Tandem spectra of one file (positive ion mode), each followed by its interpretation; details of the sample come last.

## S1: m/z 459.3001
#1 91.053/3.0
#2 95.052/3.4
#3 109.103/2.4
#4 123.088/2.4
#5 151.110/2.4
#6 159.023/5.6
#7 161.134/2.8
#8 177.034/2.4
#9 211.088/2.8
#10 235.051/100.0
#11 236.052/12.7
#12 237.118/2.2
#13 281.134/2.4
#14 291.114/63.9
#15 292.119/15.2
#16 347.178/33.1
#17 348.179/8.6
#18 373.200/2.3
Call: Likely formula C28H43O3P ([M+H]+, ion C28H44O3P+). Likely class: Benzene and substituted derivatives. Estimated probability 0.89. Observed at 9.7 min.
Assigned peaks: 235.051 C12H12O3P+ | 291.114 C16H20O3P+ | 347.178 C20H28O3P+
Chance of each structure for C28H43O3P [M+H]+: 49% bis(2,4-ditert-butylphenyl) hydrogen phosphite, CC(C)(C)c1ccc(OP(O)Oc2ccc(C(C)(C)C)cc2C(C)(C)C)c(C(C)(C)C)c1 | 3% bis(3,5-ditert-butylphenyl) hydrogen phosphite, CC(C)(C)c1cc(OP(O)Oc2cc(C(C)(C)C)cc(C(C)(C)C)c2)cc(C(C)(C)C)c1 | 3% bis(3,4-ditert-butylphenyl) hydrogen phosphite, CC(C)(C)c1ccc(OP(O)Oc2ccc(C(C)(C)C)c(C(C)(C)C)c2)cc1C(C)(C)C | 45% not listed

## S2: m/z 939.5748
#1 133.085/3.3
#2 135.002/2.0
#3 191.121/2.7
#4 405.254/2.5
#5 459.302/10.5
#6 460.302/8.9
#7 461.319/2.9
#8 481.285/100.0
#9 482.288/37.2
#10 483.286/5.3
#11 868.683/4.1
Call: Likely formula C28H43O3P ([2M+Na]+, ion C56H86NaO6P2+). This ion alone may not settle the call. Estimated probability 0.85. Observed at 9.7 min.

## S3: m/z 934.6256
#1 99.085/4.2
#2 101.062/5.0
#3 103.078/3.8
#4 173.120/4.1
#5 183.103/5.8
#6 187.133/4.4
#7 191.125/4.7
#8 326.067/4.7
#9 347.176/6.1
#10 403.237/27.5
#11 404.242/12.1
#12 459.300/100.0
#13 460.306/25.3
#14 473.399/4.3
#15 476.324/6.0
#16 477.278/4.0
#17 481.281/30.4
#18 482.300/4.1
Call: Likely formula C28H43O3P ([2M+NH4]+, ion C56H90NO6P2+). This ion alone may not settle the call. Estimated probability 0.73. Observed at 9.7 min.
Assigned peaks: 187.133 C10H19O3+

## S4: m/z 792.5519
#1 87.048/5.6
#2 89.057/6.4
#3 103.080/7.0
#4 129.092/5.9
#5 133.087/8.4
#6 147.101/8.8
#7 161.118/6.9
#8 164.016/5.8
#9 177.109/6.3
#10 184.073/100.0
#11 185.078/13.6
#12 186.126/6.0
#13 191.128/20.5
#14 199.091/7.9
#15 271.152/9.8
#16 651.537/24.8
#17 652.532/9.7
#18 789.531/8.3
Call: Best ion formula, uncertain: C45H79NO8P+. Estimated probability 0.74. Observed at 9.8 min.
Assigned peaks: 147.101 C7H15O3+ | 161.118 C8H17O3+ | 184.073 C5H15NO4P+ | 186.126 C13H16N+ | 191.128 C9H19O4+ | 271.152 C14H23O5+ | 651.537 C43H71O4+

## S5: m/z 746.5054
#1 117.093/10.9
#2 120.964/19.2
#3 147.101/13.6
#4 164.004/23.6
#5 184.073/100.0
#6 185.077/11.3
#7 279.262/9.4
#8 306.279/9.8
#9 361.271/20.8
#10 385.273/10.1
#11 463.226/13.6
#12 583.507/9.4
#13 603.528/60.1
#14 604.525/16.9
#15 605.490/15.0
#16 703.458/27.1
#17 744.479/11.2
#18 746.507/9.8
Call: Best ion formula, uncertain: C43H73NO7P+. This scan alone may not settle the call. Estimated probability 0.70. Observed at 9.9 min.
Assigned peaks: 147.101 C7H15O3+ | 184.073 C5H15NO4P+ | 306.279 C20H36NO+ | 361.271 C23H37O3+ | 463.226 C25H36O6P+ | 583.507 C39H67O3+ | 746.507 C43H73NO7P+ precursor

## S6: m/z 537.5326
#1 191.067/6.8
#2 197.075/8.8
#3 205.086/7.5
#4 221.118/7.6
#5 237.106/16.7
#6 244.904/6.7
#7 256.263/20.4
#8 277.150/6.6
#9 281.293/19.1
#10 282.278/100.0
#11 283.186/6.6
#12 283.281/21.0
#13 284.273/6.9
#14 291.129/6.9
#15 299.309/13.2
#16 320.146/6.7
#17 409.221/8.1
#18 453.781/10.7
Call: Best ion formula, uncertain: C34H69N2O2+. Estimated probability 0.66. Observed at 10.0 min.
Assigned peaks: 256.263 C16H34NO+ | 281.293 C18H37N2+ | 282.278 C18H36NO+
Chance of each structure for C34H68N2O2 [M+H]+: 22% N-[2-(hexadecanoylamino)ethyl]hexadecanamide, CCCCCCCCCCCCCCCC(=O)NCCNC(=O)CCCCCCCCCCCCCCC | 3% 2-hexyl-N-[2-(2-hexyldecanoylamino)ethyl]decanamide, CCCCCCCCC(CCCCCC)C(=O)NCCNC(=O)C(CCCCCC)CCCCCCCC | 75% not listed

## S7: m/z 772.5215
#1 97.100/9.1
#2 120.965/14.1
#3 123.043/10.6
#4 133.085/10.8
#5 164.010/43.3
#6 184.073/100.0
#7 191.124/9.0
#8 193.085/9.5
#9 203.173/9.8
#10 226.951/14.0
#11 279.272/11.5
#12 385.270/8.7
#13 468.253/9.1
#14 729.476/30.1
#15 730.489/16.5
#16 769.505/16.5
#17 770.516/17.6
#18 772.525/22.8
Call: Best ion formula, uncertain: C45H75NO7P+. Observed at 10.0 min.
Assigned peaks: 97.100 C7H13+ | 123.043 C7H7O2+ | 164.010 C4H7NO4P+ | 184.073 C5H15NO4P+ | 193.085 C11H13O3+ | 468.253 C24H39NO6P+ | 772.525 C45H75NO7P+ precursor

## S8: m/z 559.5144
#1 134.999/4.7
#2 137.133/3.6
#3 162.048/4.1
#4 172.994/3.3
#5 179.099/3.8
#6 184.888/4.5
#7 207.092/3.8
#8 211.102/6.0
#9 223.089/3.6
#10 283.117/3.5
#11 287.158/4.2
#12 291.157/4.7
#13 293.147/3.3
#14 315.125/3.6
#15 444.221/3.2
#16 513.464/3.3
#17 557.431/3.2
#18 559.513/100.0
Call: The ion is C34H68N2NaO2+. This ion alone may not settle the call. Observed at 10.1 min.

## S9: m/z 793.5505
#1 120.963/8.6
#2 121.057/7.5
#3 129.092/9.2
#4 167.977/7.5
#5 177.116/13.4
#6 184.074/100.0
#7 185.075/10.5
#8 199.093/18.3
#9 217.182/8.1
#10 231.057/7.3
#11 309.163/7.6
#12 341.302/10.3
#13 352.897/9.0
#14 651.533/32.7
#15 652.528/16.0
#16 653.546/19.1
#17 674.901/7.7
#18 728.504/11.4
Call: Best ion formula, uncertain: C45H79NO8P+. The selected precursor is its M+1 isotope peak. Estimated probability 0.76. Observed at 10.1 min.

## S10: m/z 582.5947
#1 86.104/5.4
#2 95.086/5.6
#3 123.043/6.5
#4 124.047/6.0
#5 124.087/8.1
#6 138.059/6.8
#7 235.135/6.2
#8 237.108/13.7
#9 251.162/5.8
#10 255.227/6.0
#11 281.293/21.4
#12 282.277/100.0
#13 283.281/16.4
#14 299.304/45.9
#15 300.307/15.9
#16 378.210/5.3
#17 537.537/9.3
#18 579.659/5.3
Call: [M+NH4]+ of C36H72N2O2; a weak lead is N-[2-(hexadecanoylamino)ethyl]octadecanamide, CCCCCCCCCCCCCCCCCC(=O)NCCNC(=O)CCCCCCCCCCCCCCC or something close to it. This scan alone may not settle the call. Estimated probability 0.57. Observed at 10.3 min.
Assigned peaks: 95.086 C7H11+ | 123.043 C7H7O2+ | 124.087 C6H10N3+ | 281.293 C18H37N2+ | 282.277 C18H36NO+ | 299.304 C18H39N2O+ | 537.537 C34H69N2O2+
Chance of each structure for C36H72N2O2 [M+NH4]+: 57% N-[2-(hexadecanoylamino)ethyl]octadecanamide, CCCCCCCCCCCCCCCCCC(=O)NCCNC(=O)CCCCCCCCCCCCCCC | 43% not listed

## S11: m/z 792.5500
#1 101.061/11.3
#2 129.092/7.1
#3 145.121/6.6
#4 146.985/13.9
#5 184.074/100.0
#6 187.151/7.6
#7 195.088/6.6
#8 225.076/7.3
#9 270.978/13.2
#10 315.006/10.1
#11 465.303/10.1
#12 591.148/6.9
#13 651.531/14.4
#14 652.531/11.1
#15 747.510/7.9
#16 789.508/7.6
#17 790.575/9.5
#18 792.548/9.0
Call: Best ion formula, uncertain: C45H79NO8P+. Likely class: Glycerophospholipids. Estimated probability 0.74. Observed at 10.3 min.
Assigned peaks: 129.092 C7H13O2+ | 146.985 C4H4O4P+ | 225.076 C11H13O5+ | 792.548 C45H79NO8P+ precursor

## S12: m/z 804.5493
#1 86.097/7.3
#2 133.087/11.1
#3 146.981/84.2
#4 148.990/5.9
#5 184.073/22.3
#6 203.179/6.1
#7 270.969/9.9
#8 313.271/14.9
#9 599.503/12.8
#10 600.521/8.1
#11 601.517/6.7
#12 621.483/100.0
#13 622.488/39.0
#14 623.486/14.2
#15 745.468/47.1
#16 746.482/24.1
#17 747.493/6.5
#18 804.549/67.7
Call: Likely formula C44H80NO8P ([M+Na]+, ion C44H80NNaO8P+). Estimated probability 0.79. Observed at 10.5 min.
Assigned peaks: 86.097 C5H12N+ | 146.981 C2H5NaO4P+ | 203.179 C15H23+ | 313.271 C19H37O3+ | 747.493 C41H73NaO8P+ | 804.549 C44H80NNaO8P+ precursor

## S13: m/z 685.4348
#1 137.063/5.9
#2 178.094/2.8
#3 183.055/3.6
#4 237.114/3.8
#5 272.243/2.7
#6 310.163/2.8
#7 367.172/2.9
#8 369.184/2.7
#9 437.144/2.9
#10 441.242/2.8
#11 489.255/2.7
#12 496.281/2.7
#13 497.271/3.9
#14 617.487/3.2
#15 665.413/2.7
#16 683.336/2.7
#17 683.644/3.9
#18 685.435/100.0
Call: Best ion formula, uncertain: C42H63NaO4P+. This ion alone may not settle the call. Observed at 11.9 min.

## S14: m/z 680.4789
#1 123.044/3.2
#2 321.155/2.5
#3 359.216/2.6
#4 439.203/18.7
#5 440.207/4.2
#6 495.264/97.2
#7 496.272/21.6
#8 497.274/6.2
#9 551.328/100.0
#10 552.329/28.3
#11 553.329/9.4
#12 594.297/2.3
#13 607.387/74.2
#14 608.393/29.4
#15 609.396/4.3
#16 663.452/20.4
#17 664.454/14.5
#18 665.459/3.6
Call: [M+NH4]+ of C42H63O4P, probably Tris(2,4-di-tert-butylphenyl)phosphate, CC(C)(C)c1ccc(OP(=O)(Oc2ccc(C(C)(C)C)cc2C(C)(C)C)Oc2ccc(C(C)(C)C)cc2C(C)(C)C)c(C(C)(C)C)c1. Estimated probability 0.80. Observed at 12.0 min.
Assigned peaks: 439.203 C26H32O4P+ | 495.264 C30H40O4P+ | 551.328 C34H48O4P+ | 607.387 C38H56O4P+ | 663.452 C42H64O4P+ | 664.454 C41H63NO4P+
Chance of each structure for C42H63O4P [M+NH4]+: 80% Tris(2,4-di-tert-butylphenyl)phosphate, CC(C)(C)c1ccc(OP(=O)(Oc2ccc(C(C)(C)C)cc2C(C)(C)C)Oc2ccc(C(C)(C)C)cc2C(C)(C)C)c(C(C)(C)C)c1 | 20% not listed

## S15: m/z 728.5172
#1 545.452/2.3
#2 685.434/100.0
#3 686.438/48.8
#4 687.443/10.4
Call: Best ion formula, uncertain: C38H76NNaO8P+. This spectrum alone may not be enough to confirm it. Some main peaks are unassigned, so the spectrum may be mixed. Observed at 12.1 min.

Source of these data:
Organism or sample type: Mus musculus
MS platform: maXis 4G
Extract: methanol-water (7:3)
Treatment: glycocholic acid gavage
Material: feces
Title: Bile acids gavage experiment
